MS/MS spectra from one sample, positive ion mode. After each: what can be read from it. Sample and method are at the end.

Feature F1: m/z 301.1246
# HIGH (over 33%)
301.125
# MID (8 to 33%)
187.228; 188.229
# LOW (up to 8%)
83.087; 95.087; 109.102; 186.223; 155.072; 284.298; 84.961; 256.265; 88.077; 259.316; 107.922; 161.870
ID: Low-mass fragments fit 95.087 C7H11+, 88.077 C4H10NO+, 83.087 C6H11+. Formula: undetermined. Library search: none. RT = 5.9 min

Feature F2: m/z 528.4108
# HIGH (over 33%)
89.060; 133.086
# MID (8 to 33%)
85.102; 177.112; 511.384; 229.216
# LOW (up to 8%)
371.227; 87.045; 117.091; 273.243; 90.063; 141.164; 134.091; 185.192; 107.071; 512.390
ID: [M+NH4]+ of C26H54O9; a weak lead is CCCCCCCCCCOCCOCCOCCOCCOCCOCCOCCOCCO or something close to it. (p = 0.69). RT = 6.1 min.
Peak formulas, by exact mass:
  85.102 = C6H13+
  87.045 = C4H7O2+
  89.060 = C4H9O2+
  117.091 = C6H13O2+
  133.086 = C6H13O3+
  177.112 = C8H17O4+
  229.216 = C14H29O2+
  273.243 = C16H33O3+
  371.227 = C16H35O9+ (loss of C10H23N)
  511.384 = C26H55O9+ (loss of NH3)
Possible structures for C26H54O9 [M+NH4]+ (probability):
  CCCCCCCCCCOCCOCCOCCOCCOCCOCCOCCOCCO, p=0.69
  not listed, p=0.31

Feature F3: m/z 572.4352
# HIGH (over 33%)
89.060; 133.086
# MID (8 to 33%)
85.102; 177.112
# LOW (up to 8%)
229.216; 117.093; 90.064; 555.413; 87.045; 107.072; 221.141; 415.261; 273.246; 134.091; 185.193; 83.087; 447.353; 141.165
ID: [M+NH4]+ of C28H58O10; a weak lead is CCCCCCCCCCOCCOCCOCCOCCOCCOCCOCCOCCOCCO or something close to it. Likely class: Organooxygen compounds. (p = 0.52). RT = 6.0 min.
Peak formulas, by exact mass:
  85.102 = C6H13+
  87.045 = C4H7O2+
  89.060 = C4H9O2+
  107.072 = C4H11O3+
  117.093 = C6H13O2+
  133.086 = C6H13O3+
  177.112 = C8H17O4+
  221.141 = C10H21O5+
  229.216 = C14H29O2+
  555.413 = C28H59O10+ (loss of NH3)
Possible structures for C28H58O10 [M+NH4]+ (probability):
  CCCCCCCCCCOCCOCCOCCOCCOCCOCCOCCOCCOCCO, p=0.52
  CC(C)CCCCCCCOCCOCCOCCOCCOCCOCCOCCOCCOCCO, p=0.04
  not listed, p=0.44

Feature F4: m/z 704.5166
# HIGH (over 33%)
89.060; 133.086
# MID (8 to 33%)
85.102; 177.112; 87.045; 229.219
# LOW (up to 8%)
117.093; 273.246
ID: [M+NH4]+ of C34H70O13; a weak lead is CCCCCCCCCCOCCOCCOCCOCCOCCOCCOCCOCCOCCOCCOCCOCCO or something close to it. Likely class: Organooxygen compounds. (p = 0.54). RT = 6.0 min.
Peak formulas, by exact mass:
  85.102 = C6H13+
  87.045 = C4H7O2+
  89.060 = C4H9O2+
  117.093 = C6H13O2+
  133.086 = C6H13O3+
  177.112 = C8H17O4+
  229.219 = C14H29O2+
  273.246 = C16H33O3+
Possible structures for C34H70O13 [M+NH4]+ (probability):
  CCCCCCCCCCOCCOCCOCCOCCOCCOCCOCCOCCOCCOCCOCCOCCO, p=0.54
  not listed, p=0.46

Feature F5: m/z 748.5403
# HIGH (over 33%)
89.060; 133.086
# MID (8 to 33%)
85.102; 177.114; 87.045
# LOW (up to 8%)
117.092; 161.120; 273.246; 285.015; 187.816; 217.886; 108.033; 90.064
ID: [M+NH4]+ of C36H74O14; a weak lead is CCCCCCCCCCOCCOCCOCCOCCOCCOCCOCCOCCOCCOCCOCCOCCOCCO or something close to it. (p = 0.58). RT = 6.0 min.
Peak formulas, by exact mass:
  85.102 = C6H13+
  87.045 = C4H7O2+
  89.060 = C4H9O2+
  117.092 = C6H13O2+
  133.086 = C6H13O3+
  177.114 = C8H17O4+
Possible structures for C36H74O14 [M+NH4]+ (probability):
  CCCCCCCCCCOCCOCCOCCOCCOCCOCCOCCOCCOCCOCCOCCOCCOCCO, p=0.58
  not listed, p=0.42

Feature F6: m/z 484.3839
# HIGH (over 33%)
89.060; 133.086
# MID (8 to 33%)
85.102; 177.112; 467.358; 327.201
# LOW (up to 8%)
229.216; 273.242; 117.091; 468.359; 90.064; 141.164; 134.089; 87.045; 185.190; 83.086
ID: [M+NH4]+ of C24H50O8; a weak lead is CCCCCCCCCCOCCOCCOCCOCCOCCOCCOCCO or something close to it. Likely class: Organooxygen compounds. (p = 0.66). RT = 6.1 min.
Peak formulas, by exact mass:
  85.102 = C6H13+
  89.060 = C4H9O2+
  117.091 = C6H13O2+
  133.086 = C6H13O3+
  141.164 = C10H21+
  177.112 = C8H17O4+
  229.216 = C14H29O2+
  327.201 = C14H31O8+ (loss of C10H23N)
  467.358 = C24H51O8+ (loss of NH3)
Possible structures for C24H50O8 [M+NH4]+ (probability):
  CCCCCCCCCCOCCOCCOCCOCCOCCOCCOCCO, p=0.66
  not listed, p=0.34

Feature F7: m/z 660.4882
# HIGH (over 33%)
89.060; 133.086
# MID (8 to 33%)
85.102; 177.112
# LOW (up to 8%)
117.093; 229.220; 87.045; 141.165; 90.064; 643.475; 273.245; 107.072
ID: [M+NH4]+ of C32H66O12; a weak lead is CCCCCCCCCCOCCOCCOCCOCCOCCOCCOCCOCCOCCOCCOCCO or something close to it. Likely class: Organooxygen compounds. (p = 0.59). RT = 6.0 min.
Peak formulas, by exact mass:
  85.102 = C6H13+
  87.045 = C4H7O2+
  89.060 = C4H9O2+
  107.072 = C4H11O3+
  117.093 = C6H13O2+
  133.086 = C6H13O3+
  141.165 = C10H21+
  177.112 = C8H17O4+
  229.220 = C14H29O2+
  273.245 = C16H33O3+
Possible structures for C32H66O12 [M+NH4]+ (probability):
  CCCCCCCCCCOCCOCCOCCOCCOCCOCCOCCOCCOCCOCCOCCO, p=0.59
  not listed, p=0.41

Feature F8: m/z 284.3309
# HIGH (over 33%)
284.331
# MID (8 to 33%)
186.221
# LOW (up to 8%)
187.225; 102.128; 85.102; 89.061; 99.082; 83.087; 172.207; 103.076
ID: Best ion formula, uncertain: C19H42N+. (p = 0.77). RT = 5.9 min.
Peak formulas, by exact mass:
  83.087 = C6H11+
  85.102 = C6H13+ (loss of C13H29N)
  102.128 = C6H16N+ (loss of C13H26)
  186.221 = C12H28N+ (loss of C7H14)
  284.331 = C19H42N+ (precursor)

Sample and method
Instrument: Q Exactive
Study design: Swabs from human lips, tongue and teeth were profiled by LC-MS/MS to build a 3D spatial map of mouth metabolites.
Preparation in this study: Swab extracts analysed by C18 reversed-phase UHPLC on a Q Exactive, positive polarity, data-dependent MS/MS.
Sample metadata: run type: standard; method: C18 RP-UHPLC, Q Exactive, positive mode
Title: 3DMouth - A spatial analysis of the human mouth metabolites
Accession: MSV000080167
